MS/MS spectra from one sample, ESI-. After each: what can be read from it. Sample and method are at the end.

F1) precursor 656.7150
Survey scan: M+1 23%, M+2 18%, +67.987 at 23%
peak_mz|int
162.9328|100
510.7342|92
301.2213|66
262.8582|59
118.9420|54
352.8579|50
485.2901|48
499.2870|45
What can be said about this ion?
Likely inorganic or metal-containing ion. Retention 0.1 min. CE 25.

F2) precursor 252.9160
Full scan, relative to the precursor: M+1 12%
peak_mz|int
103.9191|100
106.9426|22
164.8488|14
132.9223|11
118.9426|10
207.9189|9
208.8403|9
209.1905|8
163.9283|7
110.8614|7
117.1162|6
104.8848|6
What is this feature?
Likely inorganic or metal-containing ion. Retention 0.1 min. CE 25.

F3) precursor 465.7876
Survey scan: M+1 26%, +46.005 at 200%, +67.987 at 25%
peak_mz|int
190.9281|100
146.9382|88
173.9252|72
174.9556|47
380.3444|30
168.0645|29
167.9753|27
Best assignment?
Likely inorganic or metal-containing ion. Retention 0.1 min. CE 25.

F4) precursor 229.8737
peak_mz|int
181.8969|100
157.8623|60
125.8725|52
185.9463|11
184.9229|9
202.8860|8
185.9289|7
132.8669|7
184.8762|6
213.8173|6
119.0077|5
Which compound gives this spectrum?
Likely inorganic or metal-containing ion. The spectrum may be mixed. Retention 0.2 min. CE 25.

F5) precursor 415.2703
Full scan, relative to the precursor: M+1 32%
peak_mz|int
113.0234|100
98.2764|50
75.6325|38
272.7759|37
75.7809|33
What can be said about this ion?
Best ion formula, uncertain: C22H39O7-. A better scan would help confirm this. Much of the strong signal is not assigned to this ion. Retention 0.2 min. CE 25.

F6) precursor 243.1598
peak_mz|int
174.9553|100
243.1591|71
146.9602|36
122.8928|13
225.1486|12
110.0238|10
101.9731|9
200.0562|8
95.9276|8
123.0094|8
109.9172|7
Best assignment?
Best ion formula, uncertain: C13H23O4-. The spectrum may be mixed. Retention 0.3 min. CE 25.

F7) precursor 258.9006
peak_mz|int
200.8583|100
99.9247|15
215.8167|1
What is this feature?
Likely inorganic or metal-containing ion. A better scan would help confirm this. Retention 0.7 min. CE 25.

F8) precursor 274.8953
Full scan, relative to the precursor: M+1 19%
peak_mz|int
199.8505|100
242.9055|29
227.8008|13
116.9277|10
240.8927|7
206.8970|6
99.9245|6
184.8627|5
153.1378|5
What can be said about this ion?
Likely inorganic or metal-containing ion. Retention 0.7 min. CE 25.

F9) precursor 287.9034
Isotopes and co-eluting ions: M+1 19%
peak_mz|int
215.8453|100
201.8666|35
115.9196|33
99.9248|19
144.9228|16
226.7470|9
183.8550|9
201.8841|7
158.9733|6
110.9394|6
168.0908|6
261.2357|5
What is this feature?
Likely inorganic or metal-containing ion. Retention 0.8 min. CE 25.

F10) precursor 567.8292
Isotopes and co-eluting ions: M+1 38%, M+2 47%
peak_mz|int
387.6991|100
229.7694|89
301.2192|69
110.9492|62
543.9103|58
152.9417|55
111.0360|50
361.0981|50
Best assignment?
Likely inorganic or metal-containing ion. Retention 0.8 min. CE 25.

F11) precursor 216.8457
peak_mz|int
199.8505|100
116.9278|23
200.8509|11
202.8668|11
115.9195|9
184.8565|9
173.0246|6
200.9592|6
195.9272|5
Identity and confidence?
Likely inorganic or metal-containing ion. The spectrum may be mixed. Retention 0.8 min. CE 25.

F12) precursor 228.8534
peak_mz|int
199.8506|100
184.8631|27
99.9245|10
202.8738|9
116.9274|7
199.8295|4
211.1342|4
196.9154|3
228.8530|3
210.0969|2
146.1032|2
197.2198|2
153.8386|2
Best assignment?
Likely inorganic or metal-containing ion. The spectrum may be mixed. Retention 0.8 min. CE 25.

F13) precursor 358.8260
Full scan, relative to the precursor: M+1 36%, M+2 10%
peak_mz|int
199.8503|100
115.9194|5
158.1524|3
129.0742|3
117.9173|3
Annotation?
Likely inorganic or metal-containing ion. Retention 0.8 min. CE 25.

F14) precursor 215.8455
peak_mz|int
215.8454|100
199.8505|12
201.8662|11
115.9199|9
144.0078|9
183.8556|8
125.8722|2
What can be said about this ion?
Likely inorganic or metal-containing ion. The spectrum may be mixed. Retention 0.8 min. CE 25.

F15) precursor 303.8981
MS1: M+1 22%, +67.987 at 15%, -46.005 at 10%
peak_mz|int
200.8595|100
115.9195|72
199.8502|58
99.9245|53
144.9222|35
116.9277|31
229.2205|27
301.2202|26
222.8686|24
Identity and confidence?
Likely inorganic or metal-containing ion. Retention 0.8 min. CE 25.

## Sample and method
Sample origin: Mus musculus
Acquired on: Thermo Q Exactive Plus Orbitrap
Preparation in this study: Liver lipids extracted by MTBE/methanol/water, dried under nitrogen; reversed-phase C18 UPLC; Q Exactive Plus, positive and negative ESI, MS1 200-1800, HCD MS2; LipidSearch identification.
Sample metadata: genotype: wild type; time: 3 h NAC; method: negative mode, reversed phase C18; material: liver; treatment: 24 h fasting then N-acetylcysteine
Title: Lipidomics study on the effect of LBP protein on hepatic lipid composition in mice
